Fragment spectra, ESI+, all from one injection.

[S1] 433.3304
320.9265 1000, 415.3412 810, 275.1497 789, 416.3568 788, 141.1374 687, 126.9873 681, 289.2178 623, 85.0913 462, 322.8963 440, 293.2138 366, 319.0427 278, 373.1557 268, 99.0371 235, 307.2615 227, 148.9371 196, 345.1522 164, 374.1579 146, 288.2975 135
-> Tentative composition C27H45O4+. Much of the strong signal is not assigned to this ion. RT 4671 s.

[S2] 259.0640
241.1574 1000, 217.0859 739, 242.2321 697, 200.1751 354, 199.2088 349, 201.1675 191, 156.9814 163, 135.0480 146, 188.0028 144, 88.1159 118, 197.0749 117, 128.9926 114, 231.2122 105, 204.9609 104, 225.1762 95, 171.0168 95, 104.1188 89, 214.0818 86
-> No annotation. RT 4662 s.

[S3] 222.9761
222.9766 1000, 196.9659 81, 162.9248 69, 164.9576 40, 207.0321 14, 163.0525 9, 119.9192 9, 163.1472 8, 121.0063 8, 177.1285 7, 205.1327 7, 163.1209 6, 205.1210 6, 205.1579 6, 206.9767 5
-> Reads as inorganic or metal-containing ion. Estimated probability 0.80. RT 4690 s.

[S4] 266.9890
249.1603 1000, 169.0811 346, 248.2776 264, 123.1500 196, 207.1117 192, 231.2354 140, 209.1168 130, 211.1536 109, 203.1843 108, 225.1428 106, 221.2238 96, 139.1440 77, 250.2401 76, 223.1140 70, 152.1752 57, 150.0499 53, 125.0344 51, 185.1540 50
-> Reads as inorganic or metal-containing ion. A better scan would help confirm this. Estimated probability 0.78. RT 4677 s.

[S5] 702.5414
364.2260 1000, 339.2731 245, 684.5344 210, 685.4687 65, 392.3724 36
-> Tentative composition C39H77NO7P+. A better scan would help confirm this. RT 4673 s.

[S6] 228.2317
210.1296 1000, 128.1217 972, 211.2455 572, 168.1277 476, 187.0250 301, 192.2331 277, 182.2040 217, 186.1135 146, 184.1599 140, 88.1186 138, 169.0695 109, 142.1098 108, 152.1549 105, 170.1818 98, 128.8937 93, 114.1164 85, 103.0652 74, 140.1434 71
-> Tentative composition C14H30NO+. RT 4624 s.

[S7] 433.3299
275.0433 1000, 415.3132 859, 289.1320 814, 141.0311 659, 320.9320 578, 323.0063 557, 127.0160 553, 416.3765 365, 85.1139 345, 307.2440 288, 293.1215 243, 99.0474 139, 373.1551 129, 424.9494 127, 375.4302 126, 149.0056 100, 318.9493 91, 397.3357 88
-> Tentative composition C27H45O4+. Much of the strong signal is not assigned to this ion. RT 4593 s.

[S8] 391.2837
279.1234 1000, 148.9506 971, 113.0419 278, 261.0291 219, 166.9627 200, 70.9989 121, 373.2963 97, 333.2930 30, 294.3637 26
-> Tentative composition C24H39O4+. A better scan would help confirm this. Much of the strong signal is not assigned to this ion. RT 4676 s.

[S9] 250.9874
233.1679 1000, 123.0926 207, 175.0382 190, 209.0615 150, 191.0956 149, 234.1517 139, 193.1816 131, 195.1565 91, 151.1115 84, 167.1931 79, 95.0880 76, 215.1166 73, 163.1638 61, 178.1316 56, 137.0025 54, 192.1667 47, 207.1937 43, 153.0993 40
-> Reads as inorganic or metal-containing ion. A better scan would help confirm this. Estimated probability 0.78. RT 4685 s.

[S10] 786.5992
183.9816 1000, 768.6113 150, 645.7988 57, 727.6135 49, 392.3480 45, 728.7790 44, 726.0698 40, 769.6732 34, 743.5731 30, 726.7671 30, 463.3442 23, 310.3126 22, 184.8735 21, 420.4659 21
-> Tentative composition C44H85NO8P+. Much of the strong signal is not assigned to this ion. RT 4636 s.

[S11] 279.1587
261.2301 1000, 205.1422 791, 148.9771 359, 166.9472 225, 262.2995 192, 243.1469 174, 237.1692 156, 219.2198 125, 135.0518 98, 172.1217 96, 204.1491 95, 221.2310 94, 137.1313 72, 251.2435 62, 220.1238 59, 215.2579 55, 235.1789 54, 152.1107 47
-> Tentative composition C16H23O4+. A better scan would help confirm this. Much of the strong signal is not assigned to this ion. RT 4583 s.

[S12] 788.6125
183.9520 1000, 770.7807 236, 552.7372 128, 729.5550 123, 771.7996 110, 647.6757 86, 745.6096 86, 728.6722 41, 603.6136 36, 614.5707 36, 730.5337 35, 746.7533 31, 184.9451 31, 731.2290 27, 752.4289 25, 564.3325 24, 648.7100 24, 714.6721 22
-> Tentative composition C44H87NO8P+. A better scan would help confirm this. Much of the strong signal is not assigned to this ion. RT 4670 s.

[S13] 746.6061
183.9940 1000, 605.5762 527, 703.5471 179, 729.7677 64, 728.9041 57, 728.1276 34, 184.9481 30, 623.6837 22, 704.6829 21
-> Candidate ion formulas, none certain: C42H85NO7P+ (score 0.23, explains 55%). RT 4582 s.

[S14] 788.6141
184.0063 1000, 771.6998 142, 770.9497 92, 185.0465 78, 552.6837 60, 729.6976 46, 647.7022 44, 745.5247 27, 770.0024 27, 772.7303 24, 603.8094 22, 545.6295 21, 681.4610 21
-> Tentative composition C44H87NO8P+. Likely class: Glycerophospholipids. Estimated probability 0.64. RT 4592 s.

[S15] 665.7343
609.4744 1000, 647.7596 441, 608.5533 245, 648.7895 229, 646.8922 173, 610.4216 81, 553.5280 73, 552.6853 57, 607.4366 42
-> Reads as inorganic or metal-containing ion. Estimated probability 0.65. RT 4591 s.

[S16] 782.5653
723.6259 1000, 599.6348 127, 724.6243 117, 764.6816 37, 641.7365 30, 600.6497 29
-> Composition C42H82NNaO8P+; not identified further. A better scan would help confirm this. Much of the strong signal is not assigned to this ion. RT 4682 s.

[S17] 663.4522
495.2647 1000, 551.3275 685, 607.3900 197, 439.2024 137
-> Tentatively Tris(2,4-di-tert-butylphenyl)phosphate, CC(C)(C)c1ccc(OP(=O)(Oc2ccc(C(C)(C)C)cc2C(C)(C)C)Oc2ccc(C(C)(C)C)cc2C(C)(C)C)c(C(C)(C)C)c1 (C42H63O4P, [M+H]+). Likely class: Organic phosphoric acids and derivatives. Estimated probability 0.54. RT 4647 s.
Ranked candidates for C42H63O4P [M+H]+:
- 54% Tris(2,4-di-tert-butylphenyl)phosphate, CC(C)(C)c1ccc(OP(=O)(Oc2ccc(C(C)(C)C)cc2C(C)(C)C)Oc2ccc(C(C)(C)C)cc2C(C)(C)C)c(C(C)(C)C)c1
- 4% tris(3,5-ditert-butylphenyl) phosphate, CC(C)(C)c1cc(OP(=O)(Oc2cc(C(C)(C)C)cc(C(C)(C)C)c2)Oc2cc(C(C)(C)C)cc(C(C)(C)C)c2)cc(C(C)(C)C)c1
- 42% not listed
Fragment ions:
- m/z 439.2024 C26H32O4P+
- m/z 495.2647 C30H40O4P+
- m/z 551.3275 C34H48O4P+
- m/z 607.3900 C38H56O4P+ loss of C4H8

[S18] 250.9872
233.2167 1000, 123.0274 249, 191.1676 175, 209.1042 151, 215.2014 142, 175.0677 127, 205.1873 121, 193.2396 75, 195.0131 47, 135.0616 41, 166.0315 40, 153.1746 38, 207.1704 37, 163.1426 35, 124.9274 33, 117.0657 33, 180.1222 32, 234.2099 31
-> Reads as inorganic or metal-containing ion. A better scan would help confirm this. Estimated probability 0.78. RT 4626 s.

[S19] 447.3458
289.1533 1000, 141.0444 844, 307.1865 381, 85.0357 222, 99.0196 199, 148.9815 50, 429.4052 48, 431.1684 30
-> Tentative composition C28H47O4+. A better scan would help confirm this. Much of the strong signal is not assigned to this ion. RT 4640 s.

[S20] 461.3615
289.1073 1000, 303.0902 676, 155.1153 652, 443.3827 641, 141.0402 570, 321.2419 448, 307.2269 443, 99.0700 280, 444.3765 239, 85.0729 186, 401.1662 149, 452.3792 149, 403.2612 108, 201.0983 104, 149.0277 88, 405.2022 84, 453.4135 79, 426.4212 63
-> Tentative composition C29H49O4+. Much of the strong signal is not assigned to this ion. RT 4635 s.

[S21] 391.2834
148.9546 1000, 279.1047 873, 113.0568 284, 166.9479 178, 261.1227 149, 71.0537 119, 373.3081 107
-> Tentative composition C24H39O4+. A better scan would help confirm this. Much of the strong signal is not assigned to this ion. RT 4615 s.

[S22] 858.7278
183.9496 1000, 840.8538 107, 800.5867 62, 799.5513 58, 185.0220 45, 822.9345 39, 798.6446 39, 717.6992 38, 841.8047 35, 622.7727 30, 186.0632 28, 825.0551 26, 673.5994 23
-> Tentative composition C50H101NO7P+. This ion alone may not settle the call. Much of the strong signal is not assigned to this ion. RT 4634 s.

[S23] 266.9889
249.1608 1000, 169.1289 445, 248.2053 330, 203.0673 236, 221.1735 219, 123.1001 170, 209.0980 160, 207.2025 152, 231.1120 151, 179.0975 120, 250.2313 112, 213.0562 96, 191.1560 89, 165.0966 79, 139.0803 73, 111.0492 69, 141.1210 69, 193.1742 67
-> Reads as inorganic or metal-containing ion. A better scan would help confirm this. Estimated probability 0.78. RT 4617 s.

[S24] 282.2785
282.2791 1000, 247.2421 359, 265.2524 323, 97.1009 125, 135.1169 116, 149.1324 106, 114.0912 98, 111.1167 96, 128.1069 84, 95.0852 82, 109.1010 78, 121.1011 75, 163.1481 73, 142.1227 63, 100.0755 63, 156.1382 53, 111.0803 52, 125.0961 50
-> Tentatively the lipid FA 18:1 amide (C18H35NO, [M+H]+). Estimated probability 0.61. RT 4622 s.
Fragment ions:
- m/z 95.0852 C7H11+
- m/z 97.1009 C7H13+
- m/z 100.0755 C5H10NO+
- m/z 109.1010 C8H13+
- m/z 111.0803 C7H11O+
- m/z 111.1167 C8H15+
- m/z 114.0912 C6H12NO+
- m/z 121.1011 C9H13+
- m/z 125.0961 C8H13O+
- m/z 128.1069 C7H14NO+
- m/z 135.1169 C10H15+
- m/z 142.1227 C8H16NO+
- m/z 149.1324 C11H17+
- m/z 156.1382 C9H18NO+
- m/z 247.2421 C18H31+ loss of H2O + NH3
- m/z 265.2524 C18H33O+ loss of NH3
- m/z 282.2791 C18H36NO+ precursor

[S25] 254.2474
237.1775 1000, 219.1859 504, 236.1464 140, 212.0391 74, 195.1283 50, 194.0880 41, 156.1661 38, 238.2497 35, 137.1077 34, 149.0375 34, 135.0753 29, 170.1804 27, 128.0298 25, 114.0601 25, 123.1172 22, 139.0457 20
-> Composition C16H32NO+; not identified further. A better scan would help confirm this. Much of the strong signal is not assigned to this ion. RT 4645 s.

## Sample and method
Source: Homo sapiens
Acquired on: LTQ Orbitrap Velos
Preparation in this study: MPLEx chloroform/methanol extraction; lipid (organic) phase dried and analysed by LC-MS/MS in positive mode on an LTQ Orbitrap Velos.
This injection: material: Calu-3 2B4 cells; time: 18 hours; treatment: mock infection; method: lipidomics, positive mode
Data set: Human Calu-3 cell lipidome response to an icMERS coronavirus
